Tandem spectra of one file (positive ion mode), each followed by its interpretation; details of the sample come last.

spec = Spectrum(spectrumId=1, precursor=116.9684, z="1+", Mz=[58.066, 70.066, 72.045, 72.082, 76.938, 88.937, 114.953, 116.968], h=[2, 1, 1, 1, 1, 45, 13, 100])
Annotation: Reads as inorganic or metal-containing ion. RT 4.6 min.

spec = Spectrum(spectrumId=2, precursor=562.3267, z="1+", Mz=[55.917, 69.070, 71.074, 71.086, 81.071, 86.097, 92.023, 95.086, 100.113, 104.108, 116.968, 162.956, 214.908, 240.228, 341.306, 460.656, 503.254, 504.257, 562.327], h=[1, 1, 3, 2, 2, 43, 3, 2, 5, 8, 1, 39, 1, 2, 6, 1, 48, 3, 100], ion=["", "", "", "", "", "C5H12N+", "", "", "C6H14N+", "C5H14NO+", "", "C2H5KO4P+", "", "", "C21H41O3+", "", "C23H45KO7P+ (loss of C3H9N)", "", "precursor"])
Annotation: Likely the lipid LPC 18:0 (C26H54NO7P, [M+K]+). RT 4.7 min.

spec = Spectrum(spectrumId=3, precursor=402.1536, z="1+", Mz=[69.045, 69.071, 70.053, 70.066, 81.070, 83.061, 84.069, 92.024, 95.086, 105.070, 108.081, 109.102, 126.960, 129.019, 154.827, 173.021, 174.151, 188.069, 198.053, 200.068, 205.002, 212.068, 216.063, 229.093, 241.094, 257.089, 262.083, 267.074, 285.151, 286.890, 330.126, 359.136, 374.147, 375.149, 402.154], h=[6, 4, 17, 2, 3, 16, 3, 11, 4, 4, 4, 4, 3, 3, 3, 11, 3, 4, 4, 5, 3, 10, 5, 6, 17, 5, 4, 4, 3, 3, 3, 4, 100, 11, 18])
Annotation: Tentative formulas, best first: C15H22ClN9NaO+ (score 0.36, explains 91%). By mass alone: 83.061 C4H7N2+, 69.045 C3H5N2+. RT 4.7 min.

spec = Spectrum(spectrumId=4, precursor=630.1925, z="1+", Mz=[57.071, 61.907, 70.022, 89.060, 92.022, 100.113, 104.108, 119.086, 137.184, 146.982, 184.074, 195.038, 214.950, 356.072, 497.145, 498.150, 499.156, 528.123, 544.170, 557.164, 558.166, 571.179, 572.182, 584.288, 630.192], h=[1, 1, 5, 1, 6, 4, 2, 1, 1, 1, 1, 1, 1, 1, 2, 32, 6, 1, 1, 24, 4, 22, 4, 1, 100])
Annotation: By mass alone: 104.108 C5H14NO+, 100.113 C6H14N+. RT 4.7 min.

spec = Spectrum(spectrumId=5, precursor=102.0918, z="1+", Mz=[53.003, 58.066, 59.050, 60.045, 60.053, 60.082, 61.029, 67.990, 72.082, 74.097, 84.081, 84.089, 102.092], h=[22, 17, 100, 22, 9, 7, 42, 4, 7, 46, 5, 6, 12], ion=["", "C3H8N+ (loss of C2H4O)", "C3H7O+ (loss of C2H5N)", "C2H6NO+ (loss of C3H6)", "", "C3H10N+ (loss of C2H2O)", "", "", "C4H10N+ (loss of CH2O)", "C4H12N+ (loss of CO)", "C5H10N+ (loss of H2O)", "", "precursor"])
Annotation: Ion formula probably C5H12NO+. RT 4.8 min.

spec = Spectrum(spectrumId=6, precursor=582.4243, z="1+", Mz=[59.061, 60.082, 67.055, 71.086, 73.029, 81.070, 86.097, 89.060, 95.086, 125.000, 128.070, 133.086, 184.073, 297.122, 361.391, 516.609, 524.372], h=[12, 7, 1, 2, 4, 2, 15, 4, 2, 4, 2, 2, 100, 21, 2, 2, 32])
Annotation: By mass alone: 86.097 C5H12N+, 60.082 C3H10N+, 59.061 C2H7N2+. RT 4.8 min.

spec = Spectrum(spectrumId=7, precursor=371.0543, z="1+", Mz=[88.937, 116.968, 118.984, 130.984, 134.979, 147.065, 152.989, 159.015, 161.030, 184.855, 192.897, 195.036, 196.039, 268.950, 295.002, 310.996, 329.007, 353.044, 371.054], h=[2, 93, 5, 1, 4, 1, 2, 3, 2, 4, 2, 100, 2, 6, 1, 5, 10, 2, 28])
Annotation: Reads as metal adduct ion. RT 4.8 min.

spec = Spectrum(spectrumId=8, precursor=156.1384, z="1+", Mz=[58.066, 70.066, 73.077, 81.071, 92.023, 96.082, 97.076, 98.097, 99.081, 99.100, 113.107, 114.953, 156.138], h=[100, 5, 1, 3, 1, 7, 1, 94, 4, 3, 1, 5, 68], ion=["C3H8N+ (loss of C6H10O)", "C4H8N+ (loss of C5H10O)", "", "", "", "C6H10N+ (loss of C3H8O)", "", "C6H12N+ (loss of C3H6O)", "", "", "", "", "precursor"])
Annotation: [M+H]+ of C9H17NO; best candidate, uncertain: Triacetonamine, CC1(C)CC(=O)CC(C)(C)N1. RT 4.8 min.
Chance of each structure for C9H17NO [M+H]+: Triacetonamine, CC1(C)CC(=O)CC(C)(C)N1 66%; none of these 34%

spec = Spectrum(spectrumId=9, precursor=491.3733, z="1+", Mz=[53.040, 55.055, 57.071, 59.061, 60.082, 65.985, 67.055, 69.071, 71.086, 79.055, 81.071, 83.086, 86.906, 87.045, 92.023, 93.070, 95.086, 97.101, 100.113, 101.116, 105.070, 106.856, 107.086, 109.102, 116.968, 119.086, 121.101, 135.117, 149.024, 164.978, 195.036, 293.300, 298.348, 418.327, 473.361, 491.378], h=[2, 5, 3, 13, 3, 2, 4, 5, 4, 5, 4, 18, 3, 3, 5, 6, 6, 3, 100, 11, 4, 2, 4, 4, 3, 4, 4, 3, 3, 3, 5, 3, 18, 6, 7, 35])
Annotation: By mass alone: 100.113 C6H14N+, 95.086 C7H11+, 93.070 C7H9+, 83.086 C6H11+, 79.055 C6H7+. RT 4.9 min.

spec = Spectrum(spectrumId=10, precursor=186.0582, z="1+", Mz=[83.086, 84.960, 88.022, 93.058, 106.065, 125.000, 130.159, 168.048, 186.058], h=[1, 4, 2, 4, 16, 1, 3, 5, 100], ion=["C6H11+", "", "C3H6NS+ (loss of C5H6O2)", "C6H7N+•", "C7H8N+ (loss of CH4O2S)", "", "", "C8H10NOS+ (loss of H2O)", "precursor"])
Annotation: Ion formula probably C8H12NO2S+. RT 4.9 min.

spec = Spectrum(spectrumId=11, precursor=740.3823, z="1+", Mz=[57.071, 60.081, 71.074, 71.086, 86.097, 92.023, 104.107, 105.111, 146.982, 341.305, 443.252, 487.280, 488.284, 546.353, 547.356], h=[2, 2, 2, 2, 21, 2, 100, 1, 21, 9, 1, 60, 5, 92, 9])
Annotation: By mass alone: 104.107 C5H14NO+, 86.097 C5H12N+. Possible markers: 104.107 (choline), 86.097 (leucine or isoleucine immonium). RT 4.9 min.

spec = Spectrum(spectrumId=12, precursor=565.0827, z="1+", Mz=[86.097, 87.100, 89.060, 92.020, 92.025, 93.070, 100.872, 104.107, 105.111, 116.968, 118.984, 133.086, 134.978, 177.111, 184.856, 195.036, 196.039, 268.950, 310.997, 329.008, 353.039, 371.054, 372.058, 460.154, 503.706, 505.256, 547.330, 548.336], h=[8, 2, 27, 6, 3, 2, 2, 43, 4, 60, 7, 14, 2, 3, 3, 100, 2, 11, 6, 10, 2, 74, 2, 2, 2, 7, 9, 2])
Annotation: By mass alone: 133.086 C6H13O3+, 104.107 C5H14NO+, 89.060 C4H9O2+, 86.097 C5H12N+. Possible markers: 104.107 (choline), 89.060 (polyethylene glycol unit). RT 4.9 min.

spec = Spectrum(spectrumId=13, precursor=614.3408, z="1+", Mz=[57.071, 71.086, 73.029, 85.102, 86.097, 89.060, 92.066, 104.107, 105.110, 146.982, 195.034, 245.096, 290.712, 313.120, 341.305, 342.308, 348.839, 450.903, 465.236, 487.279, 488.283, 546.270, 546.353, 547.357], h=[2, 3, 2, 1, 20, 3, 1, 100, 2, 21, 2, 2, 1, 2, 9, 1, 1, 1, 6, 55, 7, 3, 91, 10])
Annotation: By mass alone: 104.107 C5H14NO+, 86.097 C5H12N+. Possible markers: 104.107 (choline), 86.097 (leucine or isoleucine immonium). RT 4.9 min.

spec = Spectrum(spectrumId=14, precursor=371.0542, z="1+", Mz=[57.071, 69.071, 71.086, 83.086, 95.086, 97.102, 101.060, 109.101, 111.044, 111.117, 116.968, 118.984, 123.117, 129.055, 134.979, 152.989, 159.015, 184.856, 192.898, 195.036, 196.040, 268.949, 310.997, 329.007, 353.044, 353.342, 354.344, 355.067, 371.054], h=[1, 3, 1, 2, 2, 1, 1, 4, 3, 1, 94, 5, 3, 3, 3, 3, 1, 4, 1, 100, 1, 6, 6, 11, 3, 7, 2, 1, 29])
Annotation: Reads as metal adduct ion. RT 4.9 min.

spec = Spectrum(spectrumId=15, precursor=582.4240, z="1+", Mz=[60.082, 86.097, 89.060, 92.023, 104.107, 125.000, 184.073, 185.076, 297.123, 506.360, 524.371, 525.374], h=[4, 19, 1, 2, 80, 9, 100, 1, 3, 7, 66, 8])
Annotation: By mass alone: 104.107 C5H14NO+, 86.097 C5H12N+. Possible markers: 104.107 (choline). RT 4.9 min.

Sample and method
Sample origin: Homo sapiens
Instrument: Q-Exactive MS
Study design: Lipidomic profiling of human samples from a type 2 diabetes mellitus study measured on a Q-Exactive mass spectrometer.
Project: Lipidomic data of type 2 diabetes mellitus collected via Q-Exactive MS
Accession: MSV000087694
